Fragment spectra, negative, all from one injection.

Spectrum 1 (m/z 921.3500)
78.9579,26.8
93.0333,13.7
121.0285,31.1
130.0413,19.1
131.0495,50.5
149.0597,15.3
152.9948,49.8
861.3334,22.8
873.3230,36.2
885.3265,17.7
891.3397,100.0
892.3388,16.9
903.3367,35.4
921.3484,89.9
Losses from the precursor: C2H4O2 to 861.3334. Fragments with one fitting formula: 130.0413 C7H4N3-. Collision energy 27.5.

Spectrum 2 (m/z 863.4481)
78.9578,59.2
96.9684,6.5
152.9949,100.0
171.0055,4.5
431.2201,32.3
Composition C42H73O14P2-; not identified further. Collision energy 27.5.

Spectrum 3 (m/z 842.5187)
71.0490,9.4
78.9578,9.1
137.0964,6.6
171.1018,12.9
185.1177,6.5
235.1698,19.4
251.1651,20.5 [C15H23O3-]
275.2015,22.4 [C18H27O2-]
291.1967,32.2 [C18H27O3-]
293.2124,26.4 [C18H29O3-]
309.2071,100.0 [C18H29O4-]
310.2108,5.2
518.2886,61.5 [C25H45NO8P-]
519.2912,4.1
Ion formula probably C44H77NO12P-. Likely class: Glycerophospholipids. Estimated probability 0.81. Collision energy 27.5.

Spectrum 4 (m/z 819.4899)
59.0125,9.3
61.9870,14.4
71.0125,7.5
191.1433,8.3
195.1384,8.8
209.1178,17.1
237.1128,7.5
245.1907,14.8
253.0926,24.7 [C9H17O8-]
275.2018,8.5 [C18H27O2-]
289.1808,78.8 [C18H25O3-]
293.2121,100.0 [C18H29O3-]
294.2157,7.4
307.1913,71.0
Ion formula probably C45H71O13-. Estimated probability 0.58. Collision energy 27.5.

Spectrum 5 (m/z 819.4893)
59.0125,10.6
71.0125,8.0
101.0231,8.0
163.1120,7.5
209.1176,12.0
245.1908,15.9 [C17H25O-]
253.0926,25.0
275.2012,8.0
289.1809,87.7 [C18H25O3-]
291.1968,25.1 [C18H27O3-]
293.2121,100.0 [C18H29O3-]
294.2158,7.5
307.1914,66.8 [C18H27O4-]
309.2068,10.2
Ion formula probably C45H71O13-. Estimated probability 0.58. Collision energy 27.5.

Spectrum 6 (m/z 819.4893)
59.0125,5.8
71.0125,5.0
80.9639,9.2
109.0647,7.3
195.1382,9.7
223.1335,4.6
253.0926,17.5
275.2014,5.5 [C18H27O2-]
289.1808,100.0 [C18H25O3-]
290.1842,6.3
293.2121,88.6 [C18H29O3-]
294.2153,5.1
307.1917,4.9 [C18H27O4-]
325.1841,16.0
Ion formula probably C45H71O13-. Estimated probability 0.58. Collision energy 27.5.

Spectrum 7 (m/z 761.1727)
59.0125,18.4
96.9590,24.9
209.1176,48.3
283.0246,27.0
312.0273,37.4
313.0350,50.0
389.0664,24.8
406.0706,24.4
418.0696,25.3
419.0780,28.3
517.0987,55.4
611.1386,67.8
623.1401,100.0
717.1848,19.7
Ion formula probably C38H33O17-. Collision energy 27.5.

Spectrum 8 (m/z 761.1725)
93.0334,8.1
269.0455,12.9 [C15H9O5-]
297.0408,13.4 [C16H9O6-]
317.0821,5.6 [C20H13O4-]
389.0667,24.5 [C22H13O7-]
390.0729,6.1
417.0616,7.7 [C23H13O8-]
418.0692,28.8 [C23H14O8-•]
419.0769,34.7
512.1111,9.2
513.1186,10.4
623.1406,100.0 [C31H27O14- (C7H6O3 lost)]
624.1443,14.8
717.1817,20.7
Ion formula probably C38H33O17-. Estimated probability 0.80. Collision energy 27.5.

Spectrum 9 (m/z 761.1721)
163.0029,5.8
243.0292,12.4
283.0246,14.5
284.0323,7.1
285.0405,6.8 [C15H9O6-]
312.0276,21.4
313.0350,21.0
349.0718,16.7 [C20H13O6-]
377.0666,18.7 [C21H13O7-]
406.0691,44.1
407.0739,8.8
517.0986,26.0 [C24H21O13-]
611.1403,100.0 [C30H27O14- (C8H6O3 lost)]
612.1440,13.2
Ion formula probably C38H33O17-. Estimated probability 0.57. Collision energy 27.5.

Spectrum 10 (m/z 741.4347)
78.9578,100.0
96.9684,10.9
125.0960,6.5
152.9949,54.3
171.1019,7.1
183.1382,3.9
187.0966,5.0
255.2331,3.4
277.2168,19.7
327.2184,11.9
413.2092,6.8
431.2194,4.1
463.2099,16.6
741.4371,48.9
Ion formula probably C39H66O11P-. Collision energy 27.5.

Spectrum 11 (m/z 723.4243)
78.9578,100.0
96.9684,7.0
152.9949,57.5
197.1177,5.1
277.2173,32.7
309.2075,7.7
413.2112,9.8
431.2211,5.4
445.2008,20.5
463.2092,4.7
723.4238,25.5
Composition C39H64O10P-; not identified further. Collision energy 27.5.

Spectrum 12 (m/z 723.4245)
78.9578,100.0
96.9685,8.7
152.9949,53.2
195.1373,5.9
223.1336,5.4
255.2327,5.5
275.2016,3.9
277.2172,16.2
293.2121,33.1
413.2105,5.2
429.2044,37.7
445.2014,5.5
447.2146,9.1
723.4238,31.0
Composition C39H64O10P-; not identified further. Collision energy 27.5.

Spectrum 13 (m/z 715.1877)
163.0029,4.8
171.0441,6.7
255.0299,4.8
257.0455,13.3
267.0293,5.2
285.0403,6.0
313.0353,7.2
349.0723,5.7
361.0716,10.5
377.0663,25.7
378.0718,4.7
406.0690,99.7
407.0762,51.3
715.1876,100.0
Ion C34H35O17-, likely [M-H]- of C34H36O17; structure open. Collision energy 27.5.

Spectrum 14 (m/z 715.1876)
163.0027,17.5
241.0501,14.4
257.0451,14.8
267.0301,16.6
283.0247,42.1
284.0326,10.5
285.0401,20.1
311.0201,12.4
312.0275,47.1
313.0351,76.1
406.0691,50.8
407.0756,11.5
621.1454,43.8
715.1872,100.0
Ion C34H35O17-, likely [M-H]- of C34H36O17; structure open. Collision energy 27.5.

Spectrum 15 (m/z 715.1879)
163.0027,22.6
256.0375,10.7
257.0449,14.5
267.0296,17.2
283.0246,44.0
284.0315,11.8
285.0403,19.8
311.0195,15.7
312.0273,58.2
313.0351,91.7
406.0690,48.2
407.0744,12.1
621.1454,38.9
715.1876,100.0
Ion C34H35O17-, likely [M-H]- of C34H36O17; structure open. Collision energy 27.5.

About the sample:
Study organism: Cucurbita moschata
MS platform: Q Exactive
Dataset: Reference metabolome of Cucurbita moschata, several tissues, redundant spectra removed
